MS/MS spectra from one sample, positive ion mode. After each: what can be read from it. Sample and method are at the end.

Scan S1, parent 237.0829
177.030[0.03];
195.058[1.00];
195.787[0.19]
Probably not a sample metabolite as such: calcium adduct ion, CaC8H21O3S+. This scan alone may not settle the call. It comes off at 2617 s.

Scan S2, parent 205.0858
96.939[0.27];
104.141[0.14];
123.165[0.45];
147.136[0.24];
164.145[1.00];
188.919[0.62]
Ion formula C12H13O3+; adduct and structure open. This scan alone may not settle the call. Some main peaks are unassigned, so the spectrum may be mixed. It comes off at 2563 s.

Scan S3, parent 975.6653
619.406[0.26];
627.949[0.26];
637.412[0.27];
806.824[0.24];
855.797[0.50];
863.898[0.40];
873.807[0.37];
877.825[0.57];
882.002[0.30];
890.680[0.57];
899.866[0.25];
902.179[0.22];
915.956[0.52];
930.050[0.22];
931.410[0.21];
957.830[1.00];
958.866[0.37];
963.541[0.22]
Best ion formula, uncertain: C58H91N2O10+. Another ion of the same compound would help confirm this. Some main peaks are unassigned, so the spectrum may be mixed. It comes off at 2590 s.

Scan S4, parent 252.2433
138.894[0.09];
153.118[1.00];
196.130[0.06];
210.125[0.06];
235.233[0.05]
Ion formula C15H30N3+; adduct and structure open. This scan alone may not settle the call. Some main peaks are unassigned, so the spectrum may be mixed. It comes off at 2562 s.

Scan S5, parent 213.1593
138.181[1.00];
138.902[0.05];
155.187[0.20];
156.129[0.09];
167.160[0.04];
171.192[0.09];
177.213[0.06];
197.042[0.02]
Best ion formula, uncertain: C11H21N2O2+. Some main peaks are unassigned, so the spectrum may be mixed. It comes off at 2593 s.

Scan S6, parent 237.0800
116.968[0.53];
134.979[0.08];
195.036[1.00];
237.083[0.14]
Probably not a sample metabolite as such: calcium adduct ion, CaC8H21O3S+. It comes off at 2552 s.

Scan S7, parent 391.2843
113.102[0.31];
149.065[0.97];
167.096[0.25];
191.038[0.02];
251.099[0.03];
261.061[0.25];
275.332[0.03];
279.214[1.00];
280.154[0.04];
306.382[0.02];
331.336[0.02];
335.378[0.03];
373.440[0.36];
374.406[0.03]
Best ion formula, uncertain: C24H39O4+. Some main peaks are unassigned, so the spectrum may be mixed. It comes off at 2568 s.

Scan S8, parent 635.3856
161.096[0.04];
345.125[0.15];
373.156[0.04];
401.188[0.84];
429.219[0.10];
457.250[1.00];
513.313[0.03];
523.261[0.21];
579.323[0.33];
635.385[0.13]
Neutral losses: C4H8 to 579.323. Tentative formulas, best first: C39H56O5P+, score 0.17. It comes off at 2567 s.

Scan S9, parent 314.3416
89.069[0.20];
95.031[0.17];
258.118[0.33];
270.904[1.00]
Best ion formula, uncertain: C20H44NO+. Some main peaks are unassigned, so the spectrum may be mixed. It comes off at 2595 s.

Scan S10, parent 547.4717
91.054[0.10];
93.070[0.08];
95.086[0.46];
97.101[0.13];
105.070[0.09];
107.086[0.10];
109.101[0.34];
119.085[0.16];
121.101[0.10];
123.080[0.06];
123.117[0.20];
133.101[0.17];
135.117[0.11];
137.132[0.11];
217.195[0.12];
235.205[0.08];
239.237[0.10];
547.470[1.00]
Best ion formula, uncertain: C35H63O4+. It comes off at 2603 s.
Fragment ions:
  91.054 C7H7+
  93.070 C7H9+
  95.086 C7H11+
  97.101 C7H13+
  105.070 C8H9+
  107.086 C8H11+
  109.101 C8H13+
  119.085 C9H11+
  121.101 C9H13+
  123.080 C8H11O+
  123.117 C9H15+
  133.101 C10H13+
  135.117 C10H15+
  137.132 C10H17+
  217.195 C16H25+
  235.205 C16H27O+
  239.237 C16H31O+
  547.470 precursor

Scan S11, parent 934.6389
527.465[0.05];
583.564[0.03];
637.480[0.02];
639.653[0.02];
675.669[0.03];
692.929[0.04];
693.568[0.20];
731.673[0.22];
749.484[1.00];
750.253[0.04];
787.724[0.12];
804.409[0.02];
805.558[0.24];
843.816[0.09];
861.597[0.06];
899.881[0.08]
Best ion formula, uncertain: C56H88NO10+. This scan alone may not settle the call. It comes off at 2589 s.
Fragment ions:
  527.465 C32H63O5+
  693.568 C42H77O7+
  749.484 C45H67NO8+•
  805.558 C50H77O8+

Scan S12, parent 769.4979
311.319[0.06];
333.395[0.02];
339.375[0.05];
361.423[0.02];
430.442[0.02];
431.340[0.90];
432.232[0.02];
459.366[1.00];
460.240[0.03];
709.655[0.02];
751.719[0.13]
Best ion formula, uncertain: C40H75NaO10P+. Another ion of the same compound would help confirm this. It comes off at 2611 s.
Fragment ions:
  459.366 C26H51O6+

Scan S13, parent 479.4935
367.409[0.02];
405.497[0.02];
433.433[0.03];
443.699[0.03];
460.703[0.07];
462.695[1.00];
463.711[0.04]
Ion formula C31H63N2O+; adduct and structure open. This scan alone may not settle the call. Some main peaks are unassigned, so the spectrum may be mixed. It comes off at 2612 s.

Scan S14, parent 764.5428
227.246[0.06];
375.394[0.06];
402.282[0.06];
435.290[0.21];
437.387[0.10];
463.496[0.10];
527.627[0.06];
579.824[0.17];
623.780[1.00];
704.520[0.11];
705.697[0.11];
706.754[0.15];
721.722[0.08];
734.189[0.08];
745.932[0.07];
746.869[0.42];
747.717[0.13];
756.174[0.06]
Best ion formula, uncertain: C40H79NO10P+. Some main peaks are unassigned, so the spectrum may be mixed. It comes off at 2597 s.

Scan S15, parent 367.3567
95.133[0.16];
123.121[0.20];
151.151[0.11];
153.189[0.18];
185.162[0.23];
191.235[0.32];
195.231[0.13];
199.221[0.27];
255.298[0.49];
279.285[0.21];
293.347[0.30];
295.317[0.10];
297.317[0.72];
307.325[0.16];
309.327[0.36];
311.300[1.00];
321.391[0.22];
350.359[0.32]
Best ion formula, uncertain: C24H47O2+. Some main peaks are unassigned, so the spectrum may be mixed. It comes off at 2557 s.

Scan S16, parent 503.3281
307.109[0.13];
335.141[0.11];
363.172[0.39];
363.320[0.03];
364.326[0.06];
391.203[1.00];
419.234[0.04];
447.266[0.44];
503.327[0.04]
[M+H]+ of C30H47O4P; best candidate, uncertain: bis(2,4-ditert-butylphenyl) ethyl phosphate, CCOP(=O)(Oc1ccc(C(C)(C)C)cc1C(C)(C)C)Oc1ccc(C(C)(C)C)cc1C(C)(C)C. Likely class: Organic phosphoric acids and derivatives. It comes off at 2593 s.
Fragment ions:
  307.109 C16H20O4P+
  335.141 C18H24O4P+
  363.172 C20H28O4P+
  391.203 C22H32O4P+
  419.234 C24H36O4P+
  447.266 C26H40O4P+
  503.327 precursor
Candidates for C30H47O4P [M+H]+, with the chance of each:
  bis(2,4-ditert-butylphenyl) ethyl phosphate, CCOP(=O)(Oc1ccc(C(C)(C)C)cc1C(C)(C)C)Oc1ccc(C(C)(C)C)cc1C(C)(C)C 65%
  not listed 35%

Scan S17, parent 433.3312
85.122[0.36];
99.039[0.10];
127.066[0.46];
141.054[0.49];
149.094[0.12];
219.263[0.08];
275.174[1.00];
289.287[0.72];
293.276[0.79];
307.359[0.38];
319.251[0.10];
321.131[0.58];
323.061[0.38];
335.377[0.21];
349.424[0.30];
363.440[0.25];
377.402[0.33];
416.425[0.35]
Best ion formula, uncertain: C27H45O4+. Some main peaks are unassigned, so the spectrum may be mixed. It comes off at 2577 s.

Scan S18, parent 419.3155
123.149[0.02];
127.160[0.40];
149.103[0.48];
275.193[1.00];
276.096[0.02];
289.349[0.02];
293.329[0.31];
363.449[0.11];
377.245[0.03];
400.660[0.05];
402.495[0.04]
Ion formula C26H43O4+; adduct and structure open. This scan alone may not settle the call. Some main peaks are unassigned, so the spectrum may be mixed. It comes off at 2606 s.

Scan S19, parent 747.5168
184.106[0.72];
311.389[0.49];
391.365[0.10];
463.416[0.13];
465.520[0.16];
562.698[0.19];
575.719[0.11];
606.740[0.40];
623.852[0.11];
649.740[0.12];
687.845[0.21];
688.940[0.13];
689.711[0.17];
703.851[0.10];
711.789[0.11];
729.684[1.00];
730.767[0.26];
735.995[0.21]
Best ion formula, uncertain: C40H76O10P+. Another ion of the same compound would help confirm this. Some main peaks are unassigned, so the spectrum may be mixed. It comes off at 2622 s.

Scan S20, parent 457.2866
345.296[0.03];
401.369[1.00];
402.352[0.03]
Best ion formula, uncertain: C28H42O3P+. This scan alone may not settle the call. It comes off at 2621 s.

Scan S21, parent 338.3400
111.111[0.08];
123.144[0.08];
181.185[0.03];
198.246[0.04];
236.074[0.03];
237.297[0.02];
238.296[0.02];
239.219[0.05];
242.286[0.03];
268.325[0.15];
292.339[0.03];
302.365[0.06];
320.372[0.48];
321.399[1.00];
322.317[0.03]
Best ion formula, uncertain: C22H44NO+. This scan alone may not settle the call. Some main peaks are unassigned, so the spectrum may be mixed. It comes off at 2587 s.

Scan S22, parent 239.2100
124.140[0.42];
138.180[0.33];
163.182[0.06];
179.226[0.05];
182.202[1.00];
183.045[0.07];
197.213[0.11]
Ion formula C14H27N2O+; adduct and structure open. This scan alone may not settle the call. It comes off at 2558 s.

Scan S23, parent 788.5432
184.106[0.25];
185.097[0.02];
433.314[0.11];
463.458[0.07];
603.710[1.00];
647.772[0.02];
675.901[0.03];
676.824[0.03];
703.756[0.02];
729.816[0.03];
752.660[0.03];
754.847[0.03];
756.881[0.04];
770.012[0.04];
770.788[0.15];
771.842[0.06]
Best ion formula, uncertain: C42H79NO10P+. This scan alone may not settle the call. Some main peaks are unassigned, so the spectrum may be mixed. It comes off at 2585 s.

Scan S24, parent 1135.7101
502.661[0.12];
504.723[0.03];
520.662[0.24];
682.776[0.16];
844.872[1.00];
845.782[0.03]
Best ion formula, uncertain: C57H103N2O20+. This scan alone may not settle the call. Some main peaks are unassigned, so the spectrum may be mixed. It comes off at 2574 s.

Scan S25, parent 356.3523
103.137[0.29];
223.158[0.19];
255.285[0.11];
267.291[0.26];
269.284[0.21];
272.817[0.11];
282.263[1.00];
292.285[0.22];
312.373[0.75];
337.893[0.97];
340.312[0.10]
Best ion formula, uncertain: C22H46NO2+. Some main peaks are unassigned, so the spectrum may be mixed. It comes off at 2603 s.

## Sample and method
Source: Homo sapiens
Mass spectrometer: LTQ Orbitrap Velos
Treatment: mock infection
Time: 24 h
Method: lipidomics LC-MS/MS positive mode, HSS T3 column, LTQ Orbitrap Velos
Material: primary human airway epithelial cells
Data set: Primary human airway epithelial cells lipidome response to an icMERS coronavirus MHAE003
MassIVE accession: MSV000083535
